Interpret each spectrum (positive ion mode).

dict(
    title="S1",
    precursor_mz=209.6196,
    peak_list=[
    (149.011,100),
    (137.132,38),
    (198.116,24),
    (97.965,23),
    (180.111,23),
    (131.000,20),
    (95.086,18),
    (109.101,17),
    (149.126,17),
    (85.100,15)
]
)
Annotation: No annotation. Retention 391 s.

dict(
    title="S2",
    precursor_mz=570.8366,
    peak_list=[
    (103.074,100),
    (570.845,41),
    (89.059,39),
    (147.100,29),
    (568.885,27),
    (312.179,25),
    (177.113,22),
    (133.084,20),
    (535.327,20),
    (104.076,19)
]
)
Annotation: By mass alone: 89.059 C4H9O2+. Commonly read as 89.059 (polyethylene glycol unit), though other structures fit. Retention 262 s.

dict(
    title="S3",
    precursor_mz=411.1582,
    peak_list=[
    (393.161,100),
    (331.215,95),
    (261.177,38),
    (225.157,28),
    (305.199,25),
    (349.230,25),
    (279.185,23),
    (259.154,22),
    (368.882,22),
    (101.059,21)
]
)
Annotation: Unknown. Retention 360 s.

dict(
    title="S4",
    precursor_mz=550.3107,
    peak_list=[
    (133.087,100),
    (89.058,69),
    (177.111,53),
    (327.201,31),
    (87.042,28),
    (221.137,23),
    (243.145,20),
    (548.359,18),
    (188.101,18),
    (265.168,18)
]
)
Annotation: By mass alone: 89.058 C4H9O2+, 87.042 C4H7O2+. Commonly read as 89.058 (polyethylene glycol unit), though other structures fit. Retention 233 s.

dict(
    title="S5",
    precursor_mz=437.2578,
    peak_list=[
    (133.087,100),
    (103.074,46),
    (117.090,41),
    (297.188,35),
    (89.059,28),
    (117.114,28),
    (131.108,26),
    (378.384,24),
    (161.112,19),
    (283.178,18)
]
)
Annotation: By mass alone: 117.114 C4H13N4+, 89.059 C4H9O2+. Commonly read as 89.059 (polyethylene glycol unit), though other structures fit. Retention 265 s.

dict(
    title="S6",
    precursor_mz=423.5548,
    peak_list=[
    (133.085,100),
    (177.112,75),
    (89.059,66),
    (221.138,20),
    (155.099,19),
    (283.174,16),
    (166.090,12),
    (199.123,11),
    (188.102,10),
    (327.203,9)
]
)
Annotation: By mass alone: 89.059 C4H9O2+. Commonly read as 89.059 (polyethylene glycol unit), though other structures fit. Retention 219 s.

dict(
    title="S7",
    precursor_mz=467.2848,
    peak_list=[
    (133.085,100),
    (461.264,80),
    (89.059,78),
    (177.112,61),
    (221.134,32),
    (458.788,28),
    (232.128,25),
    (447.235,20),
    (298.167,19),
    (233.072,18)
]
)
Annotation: Tentative composition C22H43O10+. Confidence 0.75. Retention 203 s.
Annotated peaks: 221.134: C17H17+; 177.112: C8H17O4+; 133.085: C6H13O3+; 89.059: C4H9O2+
Chance of each structure for C22H46O12 [M+H-2H2O]+: undecaethylene glycol, OCCOCCOCCOCCOCCOCCOCCOCCOCCOCCOCCO 0.30; none of these 0.70

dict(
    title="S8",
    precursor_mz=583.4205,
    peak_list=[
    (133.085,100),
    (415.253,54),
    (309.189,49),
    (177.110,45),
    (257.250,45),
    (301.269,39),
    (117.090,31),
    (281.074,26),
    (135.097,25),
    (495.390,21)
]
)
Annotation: Unassigned. Retention 398 s.

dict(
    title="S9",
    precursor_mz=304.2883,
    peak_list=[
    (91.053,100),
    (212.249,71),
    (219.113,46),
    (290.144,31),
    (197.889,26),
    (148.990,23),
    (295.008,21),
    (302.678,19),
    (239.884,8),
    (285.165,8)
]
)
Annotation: Tentative composition C17H38NO3+. A better scan would help confirm this. Confidence 0.77. Retention 346 s.
Annotated peaks: 91.053: C7H7+

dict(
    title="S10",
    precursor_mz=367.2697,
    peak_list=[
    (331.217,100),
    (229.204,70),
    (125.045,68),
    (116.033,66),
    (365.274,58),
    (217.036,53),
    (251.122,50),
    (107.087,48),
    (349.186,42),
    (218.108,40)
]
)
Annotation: By mass alone: 116.033 C4H6NO3+, 107.087 C8H11+. Retention 457 s.

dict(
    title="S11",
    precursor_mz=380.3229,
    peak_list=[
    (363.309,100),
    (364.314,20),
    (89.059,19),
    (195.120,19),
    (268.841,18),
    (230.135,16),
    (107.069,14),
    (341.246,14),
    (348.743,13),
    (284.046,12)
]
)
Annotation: By mass alone: 107.069 C4H11O3+, 89.059 C4H9O2+. Commonly read as 89.059 (polyethylene glycol unit), though other structures fit. Retention 402 s.

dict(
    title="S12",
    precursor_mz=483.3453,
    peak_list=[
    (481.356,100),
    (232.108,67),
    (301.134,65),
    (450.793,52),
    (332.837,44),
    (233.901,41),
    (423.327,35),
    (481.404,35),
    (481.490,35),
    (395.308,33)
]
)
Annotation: Tentative composition C26H52KO5+. This ion alone may not settle the call. Retention 487 s.

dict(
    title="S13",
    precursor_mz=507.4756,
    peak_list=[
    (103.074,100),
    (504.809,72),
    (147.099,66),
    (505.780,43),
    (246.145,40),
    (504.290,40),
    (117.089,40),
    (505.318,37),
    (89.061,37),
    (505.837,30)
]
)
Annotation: By mass alone: 89.061 C4H9O2+. Commonly read as 89.061 (polyethylene glycol unit), though other structures fit. Retention 257 s.

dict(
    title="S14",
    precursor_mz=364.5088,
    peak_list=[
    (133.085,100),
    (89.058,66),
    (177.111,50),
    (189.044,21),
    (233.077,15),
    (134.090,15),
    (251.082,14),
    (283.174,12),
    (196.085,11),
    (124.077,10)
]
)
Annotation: By mass alone: 89.058 C4H9O2+. Commonly read as 89.058 (polyethylene glycol unit), though other structures fit. Retention 210 s.

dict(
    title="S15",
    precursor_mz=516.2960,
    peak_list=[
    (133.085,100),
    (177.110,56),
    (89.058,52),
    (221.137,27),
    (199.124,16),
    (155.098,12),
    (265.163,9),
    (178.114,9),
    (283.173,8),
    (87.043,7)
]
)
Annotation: By mass alone: 89.058 C4H9O2+, 87.043 C4H7O2+. Commonly read as 89.058 (polyethylene glycol unit), though other structures fit. Retention 210 s.

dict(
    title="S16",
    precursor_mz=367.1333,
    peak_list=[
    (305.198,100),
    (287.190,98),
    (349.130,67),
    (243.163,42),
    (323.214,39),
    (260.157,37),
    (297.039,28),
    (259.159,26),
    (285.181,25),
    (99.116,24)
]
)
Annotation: By mass alone: 99.116 C7H15+. Retention 348 s.

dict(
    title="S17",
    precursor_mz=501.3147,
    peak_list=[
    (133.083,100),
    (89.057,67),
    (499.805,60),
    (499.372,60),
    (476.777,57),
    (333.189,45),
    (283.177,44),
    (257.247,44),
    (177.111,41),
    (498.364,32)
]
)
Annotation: No annotation. Retention 390 s.

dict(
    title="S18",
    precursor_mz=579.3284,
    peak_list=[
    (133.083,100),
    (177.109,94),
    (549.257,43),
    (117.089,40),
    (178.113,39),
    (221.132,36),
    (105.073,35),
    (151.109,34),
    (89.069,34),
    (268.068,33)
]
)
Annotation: By mass alone: 89.069 C3H9N2O+. Retention 235 s.

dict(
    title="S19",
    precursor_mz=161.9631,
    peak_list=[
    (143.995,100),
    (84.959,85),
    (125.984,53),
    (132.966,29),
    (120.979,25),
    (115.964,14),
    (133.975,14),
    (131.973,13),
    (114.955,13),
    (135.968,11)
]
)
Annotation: Reads as inorganic or metal-containing ion. Confidence 0.80. Retention 599 s.

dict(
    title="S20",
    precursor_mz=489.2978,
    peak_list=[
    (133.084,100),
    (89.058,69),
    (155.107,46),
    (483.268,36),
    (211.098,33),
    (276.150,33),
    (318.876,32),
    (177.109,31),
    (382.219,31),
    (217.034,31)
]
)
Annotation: By mass alone: 89.058 C4H9O2+. Commonly read as 89.058 (polyethylene glycol unit), though other structures fit. Retention 206 s.

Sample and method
Sample origin: Homo sapiens
Instrument: maXis
Study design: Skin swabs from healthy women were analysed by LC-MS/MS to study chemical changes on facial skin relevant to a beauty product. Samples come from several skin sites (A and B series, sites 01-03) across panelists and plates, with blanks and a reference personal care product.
Material: facial skin swab
Extract: ethanol-water 1:1
Method: C18 reverse phase, ESI positive, maXis
Clinical group: healthy
Project: Shiseido skin samples
Accession: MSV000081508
